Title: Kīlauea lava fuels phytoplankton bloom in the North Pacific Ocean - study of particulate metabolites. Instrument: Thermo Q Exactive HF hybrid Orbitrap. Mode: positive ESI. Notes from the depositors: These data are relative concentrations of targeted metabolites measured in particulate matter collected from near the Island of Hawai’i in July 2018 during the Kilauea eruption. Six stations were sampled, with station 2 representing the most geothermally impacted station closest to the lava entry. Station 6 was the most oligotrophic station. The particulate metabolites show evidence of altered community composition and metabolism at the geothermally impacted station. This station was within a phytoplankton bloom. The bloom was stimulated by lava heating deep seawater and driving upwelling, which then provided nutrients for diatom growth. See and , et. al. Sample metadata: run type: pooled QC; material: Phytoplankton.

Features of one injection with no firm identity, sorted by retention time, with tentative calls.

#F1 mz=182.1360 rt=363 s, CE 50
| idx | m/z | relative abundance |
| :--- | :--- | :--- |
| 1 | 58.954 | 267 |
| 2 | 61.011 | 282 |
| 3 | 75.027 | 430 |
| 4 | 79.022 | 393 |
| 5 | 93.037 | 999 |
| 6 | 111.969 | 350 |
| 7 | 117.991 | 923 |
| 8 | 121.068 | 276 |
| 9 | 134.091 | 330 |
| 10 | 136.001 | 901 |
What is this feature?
No confident match or formula. The spectrum may be mixed.

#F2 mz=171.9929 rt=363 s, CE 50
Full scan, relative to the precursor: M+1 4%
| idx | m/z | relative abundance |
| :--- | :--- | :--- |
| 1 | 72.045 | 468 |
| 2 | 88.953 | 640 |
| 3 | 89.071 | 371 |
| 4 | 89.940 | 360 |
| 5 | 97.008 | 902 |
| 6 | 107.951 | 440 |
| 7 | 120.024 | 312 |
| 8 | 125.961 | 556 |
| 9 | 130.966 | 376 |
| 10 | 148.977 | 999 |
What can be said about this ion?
Likely iron adduct ion: FeC4H8N2O2+. A better scan would help confirm this.

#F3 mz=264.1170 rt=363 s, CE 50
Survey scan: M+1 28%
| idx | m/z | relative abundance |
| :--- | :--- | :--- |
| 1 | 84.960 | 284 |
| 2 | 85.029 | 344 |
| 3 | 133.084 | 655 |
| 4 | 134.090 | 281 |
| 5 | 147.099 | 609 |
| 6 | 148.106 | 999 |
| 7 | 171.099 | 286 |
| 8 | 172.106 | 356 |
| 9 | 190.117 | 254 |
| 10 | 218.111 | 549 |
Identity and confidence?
Neutral losses: CH2O2 to 218.111, C2H2O3 to 190.117.
